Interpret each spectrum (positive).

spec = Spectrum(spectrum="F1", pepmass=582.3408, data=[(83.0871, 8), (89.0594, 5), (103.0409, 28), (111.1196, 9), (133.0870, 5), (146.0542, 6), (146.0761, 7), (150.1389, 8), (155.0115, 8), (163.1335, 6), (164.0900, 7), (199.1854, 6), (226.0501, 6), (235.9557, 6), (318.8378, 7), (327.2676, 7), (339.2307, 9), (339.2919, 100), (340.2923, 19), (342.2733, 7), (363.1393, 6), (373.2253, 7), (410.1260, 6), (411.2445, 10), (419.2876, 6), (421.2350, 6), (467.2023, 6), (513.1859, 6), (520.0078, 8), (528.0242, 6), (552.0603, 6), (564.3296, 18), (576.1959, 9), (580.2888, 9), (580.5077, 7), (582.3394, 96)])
Best ion formula, uncertain: C27H53NO10P+. A better scan would help confirm this. (p = 0.76). Eluted at 6.0 min.
Peak assignments: 89.0594 = C4H9O2+; 133.0870 = C6H13O3+; 155.0115 = C3H8O5P+; 163.1335 = C8H19O3+; 226.0501 = C13H8NO3+; 339.2307 = C16H36O5P+; 363.1393 = C12H28O10P+; 373.2253 = C19H33O7+; 421.2350 = C20H38O7P+; 467.2023 = C20H36O10P+; 564.3296 = C27H51NO9P+; 582.3394 = precursor
Possible structures for C27H52NO10P [M+H]+ (probability): CCCCCCCCCCCCCCCCC(=O)NC(COP(=O)(O)OCC(O)COC(=O)CCC)C(=O)O, p=0.10; none of these, p=0.90

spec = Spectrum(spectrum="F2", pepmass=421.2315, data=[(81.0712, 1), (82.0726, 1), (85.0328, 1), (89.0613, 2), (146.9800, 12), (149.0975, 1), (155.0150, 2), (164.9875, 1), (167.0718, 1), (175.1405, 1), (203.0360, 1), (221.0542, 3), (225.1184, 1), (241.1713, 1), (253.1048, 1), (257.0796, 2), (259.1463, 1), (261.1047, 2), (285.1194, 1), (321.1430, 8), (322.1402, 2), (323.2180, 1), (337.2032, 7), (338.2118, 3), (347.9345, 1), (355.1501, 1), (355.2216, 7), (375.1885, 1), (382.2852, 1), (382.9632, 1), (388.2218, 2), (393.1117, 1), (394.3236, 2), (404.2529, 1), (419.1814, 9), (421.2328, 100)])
Ion formula C18H39NaO7P+; adduct and structure open. A better scan would help confirm this. Eluted at 6.0 min.

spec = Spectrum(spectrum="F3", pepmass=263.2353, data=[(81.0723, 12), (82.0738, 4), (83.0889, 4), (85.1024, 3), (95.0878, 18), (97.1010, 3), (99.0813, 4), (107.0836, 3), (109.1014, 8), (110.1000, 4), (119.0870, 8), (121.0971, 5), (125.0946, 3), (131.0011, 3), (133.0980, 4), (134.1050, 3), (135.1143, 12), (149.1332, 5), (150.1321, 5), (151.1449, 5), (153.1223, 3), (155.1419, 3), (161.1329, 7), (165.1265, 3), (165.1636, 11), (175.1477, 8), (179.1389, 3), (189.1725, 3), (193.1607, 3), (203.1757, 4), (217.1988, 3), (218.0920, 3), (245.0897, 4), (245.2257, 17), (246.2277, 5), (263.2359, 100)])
Best ion formula, uncertain: C18H31O+. Eluted at 6.0 min.

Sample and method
Organism: Homo sapiens
Acquired on: impact
Method: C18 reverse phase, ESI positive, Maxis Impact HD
Extract: ethanol-water (9:1)
Material: feces
Clinical group: healthy
Time: day 2
Study: Malawi Legume Study
